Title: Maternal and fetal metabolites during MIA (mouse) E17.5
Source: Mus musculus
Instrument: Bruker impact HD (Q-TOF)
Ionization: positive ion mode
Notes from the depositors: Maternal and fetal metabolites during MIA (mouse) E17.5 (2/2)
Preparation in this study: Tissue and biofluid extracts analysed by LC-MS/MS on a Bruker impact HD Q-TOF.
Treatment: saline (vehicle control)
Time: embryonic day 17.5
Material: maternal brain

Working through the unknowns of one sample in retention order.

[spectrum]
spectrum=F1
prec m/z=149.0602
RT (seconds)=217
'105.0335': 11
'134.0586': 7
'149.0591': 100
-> Ion C9H9O2+, likely [M+H]+ of C9H8O2; structure open. A better scan would help confirm this.
Possible structures for C9H8O2 [M+H]+ (probability): Vinyl benzoate, C=COC(=O)c1ccccc1: 0.29 | something else: 0.71
Assigned peaks: 105.0335 C7H5O+ loss of C2H4O | 149.0591 C9H9O2+ precursor

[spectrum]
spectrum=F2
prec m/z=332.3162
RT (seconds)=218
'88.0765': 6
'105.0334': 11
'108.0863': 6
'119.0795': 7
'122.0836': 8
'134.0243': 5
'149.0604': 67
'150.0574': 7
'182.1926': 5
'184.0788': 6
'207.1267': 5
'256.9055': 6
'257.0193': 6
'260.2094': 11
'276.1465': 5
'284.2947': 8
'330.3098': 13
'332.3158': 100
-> Ion formula probably C19H42NO3+. A better scan would help confirm this.

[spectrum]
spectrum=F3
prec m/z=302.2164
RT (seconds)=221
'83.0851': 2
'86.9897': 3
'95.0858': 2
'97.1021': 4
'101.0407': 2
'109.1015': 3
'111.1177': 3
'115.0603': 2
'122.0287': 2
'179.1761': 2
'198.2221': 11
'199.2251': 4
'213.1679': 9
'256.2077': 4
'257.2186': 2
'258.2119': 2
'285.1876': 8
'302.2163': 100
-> Ion formula probably C16H32NO2S+.
Assigned peaks: 83.0851 C6H11+ | 86.9897 C3H3OS+ | 95.0858 C7H11+ | 97.1021 C7H13+ | 109.1015 C8H13+ loss of C8H19NO2S | 111.1177 C8H15+ loss of C8H17NO2S | 198.2221 C13H28N+ loss of C3H4O2S | 213.1679 C13H25S+ loss of C3H7NO2 | 285.1876 C16H29O2S+ loss of NH3 | 302.2163 C16H32NO2S+ precursor

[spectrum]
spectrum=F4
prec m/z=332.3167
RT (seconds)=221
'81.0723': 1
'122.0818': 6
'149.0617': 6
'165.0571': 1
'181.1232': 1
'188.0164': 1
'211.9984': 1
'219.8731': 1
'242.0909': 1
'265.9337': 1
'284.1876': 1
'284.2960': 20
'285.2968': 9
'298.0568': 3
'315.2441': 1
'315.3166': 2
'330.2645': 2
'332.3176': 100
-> Ion formula probably C19H42NO3+.
Assigned peaks: 122.0818 C4H12NO3+ | 284.2960 C18H38NO+ loss of CH4O2 | 332.3176 C19H42NO3+ precursor

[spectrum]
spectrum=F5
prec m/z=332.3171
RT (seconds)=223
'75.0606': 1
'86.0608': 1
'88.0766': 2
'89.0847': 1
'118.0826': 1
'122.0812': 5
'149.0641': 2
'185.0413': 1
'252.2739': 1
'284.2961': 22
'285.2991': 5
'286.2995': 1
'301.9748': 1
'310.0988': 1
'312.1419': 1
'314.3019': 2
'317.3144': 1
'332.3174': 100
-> Ion formula probably C19H42NO3+. A better scan would help confirm this.
Assigned peaks: 88.0766 C4H10NO+ | 122.0812 C4H12NO3+ | 284.2961 C18H38NO+ loss of CH4O2 | 332.3174 C19H42NO3+ precursor

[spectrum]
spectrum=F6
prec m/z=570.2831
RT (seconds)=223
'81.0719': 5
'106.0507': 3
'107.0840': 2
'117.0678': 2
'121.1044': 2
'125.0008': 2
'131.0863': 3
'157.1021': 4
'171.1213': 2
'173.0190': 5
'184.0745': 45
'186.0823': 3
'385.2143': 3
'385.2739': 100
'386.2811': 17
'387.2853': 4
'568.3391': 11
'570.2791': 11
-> A weak lead: LPS 22:6, C28H44NO9P, [M+H]+. A better scan would help confirm this.
Assigned peaks: 184.0745 C5H15NO4P+ | 386.2811 C21H41NO3P+ loss of C7H4O6 | 570.2791 C28H45NO9P+ precursor

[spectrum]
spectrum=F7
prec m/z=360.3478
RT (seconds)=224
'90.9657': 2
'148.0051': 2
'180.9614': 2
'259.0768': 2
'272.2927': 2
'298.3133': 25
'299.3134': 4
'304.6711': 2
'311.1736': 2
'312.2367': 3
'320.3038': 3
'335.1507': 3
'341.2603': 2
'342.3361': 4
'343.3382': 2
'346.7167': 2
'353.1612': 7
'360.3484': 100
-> Ion formula probably C21H46NO3+. A better scan would help confirm this.

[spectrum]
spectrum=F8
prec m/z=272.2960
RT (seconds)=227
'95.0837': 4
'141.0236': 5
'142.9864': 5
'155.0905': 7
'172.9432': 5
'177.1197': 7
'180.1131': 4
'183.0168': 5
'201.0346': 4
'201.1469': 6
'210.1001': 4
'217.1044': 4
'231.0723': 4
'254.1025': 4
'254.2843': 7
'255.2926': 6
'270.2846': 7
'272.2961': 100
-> Ion formula probably C17H38NO+.

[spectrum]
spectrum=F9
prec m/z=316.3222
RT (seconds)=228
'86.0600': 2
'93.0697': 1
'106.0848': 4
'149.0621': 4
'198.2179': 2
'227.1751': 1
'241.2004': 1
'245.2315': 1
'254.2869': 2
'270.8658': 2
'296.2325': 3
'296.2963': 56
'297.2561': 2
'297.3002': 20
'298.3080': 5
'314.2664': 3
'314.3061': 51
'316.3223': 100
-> Ion formula probably C19H42NO2+. A better scan would help confirm this.

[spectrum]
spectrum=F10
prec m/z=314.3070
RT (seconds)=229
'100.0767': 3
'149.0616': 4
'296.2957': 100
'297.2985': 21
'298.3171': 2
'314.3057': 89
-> Ion formula probably C19H40NO2+. A better scan would help confirm this.
Possible structures for C19H39NO2 [M+H]+ (probability): 2-(methylamino)octadec-4-ene-1,3-diol, CCCCCCCCCCCCCC=CC(O)C(CO)NC: 0.12 | something else: 0.88
Assigned peaks: 296.2957 C19H38NO+ loss of H2O | 314.3057 C19H40NO2+ precursor

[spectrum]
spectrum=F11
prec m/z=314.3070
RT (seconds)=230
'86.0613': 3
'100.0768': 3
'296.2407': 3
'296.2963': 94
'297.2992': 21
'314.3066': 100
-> Ion formula probably C19H40NO2+. A better scan would help confirm this.
Assigned peaks: 296.2963 C19H38NO+ loss of H2O | 314.3066 C19H40NO2+ precursor

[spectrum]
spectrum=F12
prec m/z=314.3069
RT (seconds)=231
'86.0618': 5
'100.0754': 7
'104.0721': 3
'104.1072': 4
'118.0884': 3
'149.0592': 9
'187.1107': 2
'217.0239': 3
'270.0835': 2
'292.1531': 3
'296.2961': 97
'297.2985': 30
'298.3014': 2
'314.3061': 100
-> Ion formula probably C19H40NO2+. A better scan would help confirm this.
Possible structures for C19H39NO2 [M+H]+ (probability): 2-(methylamino)octadec-4-ene-1,3-diol, CCCCCCCCCCCCCC=CC(O)C(CO)NC: 0.12 | something else: 0.88
Assigned peaks: 100.0754 C5H10NO+ | 296.2961 C19H38NO+ loss of H2O | 314.3061 C19H40NO2+ precursor

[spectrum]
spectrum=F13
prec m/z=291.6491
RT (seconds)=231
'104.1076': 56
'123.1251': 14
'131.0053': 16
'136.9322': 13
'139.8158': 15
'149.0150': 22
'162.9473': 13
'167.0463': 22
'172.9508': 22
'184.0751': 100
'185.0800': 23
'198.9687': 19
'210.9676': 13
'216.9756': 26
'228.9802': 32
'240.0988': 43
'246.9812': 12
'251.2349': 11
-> No confident formula. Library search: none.

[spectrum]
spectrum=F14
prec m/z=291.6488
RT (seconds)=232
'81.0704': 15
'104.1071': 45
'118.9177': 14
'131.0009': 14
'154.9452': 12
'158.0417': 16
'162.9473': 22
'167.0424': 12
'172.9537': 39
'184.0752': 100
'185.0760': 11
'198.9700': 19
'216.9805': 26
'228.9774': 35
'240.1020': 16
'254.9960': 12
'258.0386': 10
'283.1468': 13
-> Small ions: 81.0704 C6H9+. No confident formula. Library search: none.

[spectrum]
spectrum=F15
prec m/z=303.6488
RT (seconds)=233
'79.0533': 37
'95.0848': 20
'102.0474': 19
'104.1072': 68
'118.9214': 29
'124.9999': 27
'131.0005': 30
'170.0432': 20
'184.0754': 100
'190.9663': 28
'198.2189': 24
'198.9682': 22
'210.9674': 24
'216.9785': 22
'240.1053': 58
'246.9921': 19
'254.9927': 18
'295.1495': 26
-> No confident formula. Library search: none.

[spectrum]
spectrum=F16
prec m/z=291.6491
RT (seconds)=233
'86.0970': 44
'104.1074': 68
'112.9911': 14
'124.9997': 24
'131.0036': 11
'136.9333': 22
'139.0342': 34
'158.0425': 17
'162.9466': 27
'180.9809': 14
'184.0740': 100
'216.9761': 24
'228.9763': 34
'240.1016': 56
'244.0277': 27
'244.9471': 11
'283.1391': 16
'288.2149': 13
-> Small ions: 86.0970 C5H12N+. No confident formula. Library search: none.

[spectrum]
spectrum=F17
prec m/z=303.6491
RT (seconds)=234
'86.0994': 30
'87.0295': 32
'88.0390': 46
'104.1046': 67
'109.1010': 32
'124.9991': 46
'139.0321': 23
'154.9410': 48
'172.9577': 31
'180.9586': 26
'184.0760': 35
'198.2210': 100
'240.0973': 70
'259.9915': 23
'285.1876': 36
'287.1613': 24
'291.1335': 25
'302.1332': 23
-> Small ions: 88.0390 C3H6NO2+. No confident formula. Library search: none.

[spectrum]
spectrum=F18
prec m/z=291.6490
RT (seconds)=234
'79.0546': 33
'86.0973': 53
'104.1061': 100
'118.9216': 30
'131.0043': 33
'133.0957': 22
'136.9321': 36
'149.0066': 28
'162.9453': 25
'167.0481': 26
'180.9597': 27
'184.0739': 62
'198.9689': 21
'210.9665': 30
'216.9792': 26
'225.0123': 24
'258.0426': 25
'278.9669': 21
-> Small ions: 86.0973 C5H12N+, 79.0546 C6H7+. No confident formula. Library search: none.

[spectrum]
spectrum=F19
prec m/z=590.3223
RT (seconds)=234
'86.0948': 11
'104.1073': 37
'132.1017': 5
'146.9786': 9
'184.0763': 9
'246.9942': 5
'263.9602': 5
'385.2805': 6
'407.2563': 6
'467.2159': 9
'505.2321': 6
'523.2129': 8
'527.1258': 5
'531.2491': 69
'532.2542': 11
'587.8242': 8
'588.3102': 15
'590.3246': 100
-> Likely the lipid LPC 22:6 (C30H50NO7P, [M+Na]+).
Assigned peaks: 104.1073 C5H14NO+ | 132.1017 C6H14NO2+ | 184.0763 C12H10NO+ | 467.2159 C22H37NaO7P+ loss of C8H13N | 505.2321 C25H39NaO7P+ loss of C5H11N | 531.2491 C27H41NaO7P+ loss of C3H9N | 590.3246 C30H50NNaO7P+ precursor

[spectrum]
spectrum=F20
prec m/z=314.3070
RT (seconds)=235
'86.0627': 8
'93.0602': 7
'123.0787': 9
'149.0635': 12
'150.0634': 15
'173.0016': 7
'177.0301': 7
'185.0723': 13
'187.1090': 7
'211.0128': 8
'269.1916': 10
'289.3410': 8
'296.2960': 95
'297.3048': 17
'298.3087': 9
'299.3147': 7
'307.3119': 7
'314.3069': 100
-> Ion C19H40NO2+, likely [M+H]+ of C19H39NO2; structure open.
Possible structures for C19H39NO2 [M+H]+ (probability): 2-(methylamino)octadec-4-ene-1,3-diol, CCCCCCCCCCCCCC=CC(O)C(CO)NC: 0.14 | something else: 0.86
Assigned peaks: 296.2960 C19H38NO+ loss of H2O | 314.3069 C19H40NO2+ precursor

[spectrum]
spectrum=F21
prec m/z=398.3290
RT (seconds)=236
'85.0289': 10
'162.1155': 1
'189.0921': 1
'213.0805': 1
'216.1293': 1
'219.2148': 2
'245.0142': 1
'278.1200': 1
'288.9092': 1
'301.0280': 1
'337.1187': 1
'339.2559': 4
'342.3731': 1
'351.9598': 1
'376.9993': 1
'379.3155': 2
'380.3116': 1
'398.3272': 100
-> Ion formula probably C23H44NO4+. Class: Fatty Acyls.
Assigned peaks: 85.0289 C4H5O2+ | 189.0921 C12H13O2+ | 398.3272 C23H44NO4+ precursor

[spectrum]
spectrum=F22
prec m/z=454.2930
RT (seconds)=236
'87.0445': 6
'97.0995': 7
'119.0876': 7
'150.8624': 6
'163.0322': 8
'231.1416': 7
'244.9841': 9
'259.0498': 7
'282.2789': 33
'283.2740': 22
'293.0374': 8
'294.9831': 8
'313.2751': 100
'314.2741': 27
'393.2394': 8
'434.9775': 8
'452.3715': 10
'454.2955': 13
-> Ion formula probably C21H45NO7P+. Class: Glycerophospholipids.
Assigned peaks: 87.0445 C4H7O2+ | 282.2789 C18H36NO+ loss of C3H9O6P | 313.2751 C19H37O3+ loss of C2H8NO4P | 393.2394 C19H38O6P+ loss of C2H7NO | 454.2955 C21H45NO7P+ precursor

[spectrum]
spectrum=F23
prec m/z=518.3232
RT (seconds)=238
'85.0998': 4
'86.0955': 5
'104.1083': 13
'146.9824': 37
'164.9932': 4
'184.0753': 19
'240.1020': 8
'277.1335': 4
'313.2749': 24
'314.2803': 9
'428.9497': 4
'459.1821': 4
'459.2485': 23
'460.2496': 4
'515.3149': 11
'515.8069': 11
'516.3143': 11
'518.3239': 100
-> A weak lead: LPC 16:0, C24H50NO7P, [M+Na]+. A better scan would help confirm this.
Assigned peaks: 146.9824 C2H5NaO4P+ | 164.9932 C2H7NaO5P+ | 184.0753 C12H10NO+ | 313.2749 C19H37O3+ | 459.2485 C21H41NaO7P+ loss of C3H9N | 518.3239 C24H50NNaO7P+ precursor

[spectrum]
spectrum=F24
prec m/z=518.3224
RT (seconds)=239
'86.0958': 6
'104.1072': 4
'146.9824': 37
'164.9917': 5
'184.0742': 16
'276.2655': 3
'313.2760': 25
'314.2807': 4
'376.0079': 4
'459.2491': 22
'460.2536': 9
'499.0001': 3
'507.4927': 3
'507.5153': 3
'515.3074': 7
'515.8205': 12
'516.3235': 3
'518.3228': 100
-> Likely the lipid LPC 16:0 (C24H50NO7P, [M+Na]+).
Assigned peaks: 86.0958 C5H12N+ | 104.1072 C5H14NO+ | 146.9824 C2H5NaO4P+ | 164.9917 C2H7NaO5P+ | 276.2655 C17H35NNa+ | 459.2491 C21H41NaO7P+ loss of C3H9N | 518.3228 C24H50NNaO7P+ precursor

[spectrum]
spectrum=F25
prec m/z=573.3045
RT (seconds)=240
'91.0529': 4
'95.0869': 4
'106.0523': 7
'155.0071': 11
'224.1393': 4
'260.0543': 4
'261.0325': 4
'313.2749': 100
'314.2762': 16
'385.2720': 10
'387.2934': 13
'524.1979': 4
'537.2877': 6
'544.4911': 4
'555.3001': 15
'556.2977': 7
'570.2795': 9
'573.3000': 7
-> A weak lead: LPI 16:0, C25H49O12P, [M+H]+.
Assigned peaks: 313.2749 C19H37O3+ | 385.2720 C18H42O6P+ loss of C7H8O6 | 573.3000 C25H50O12P+ precursor
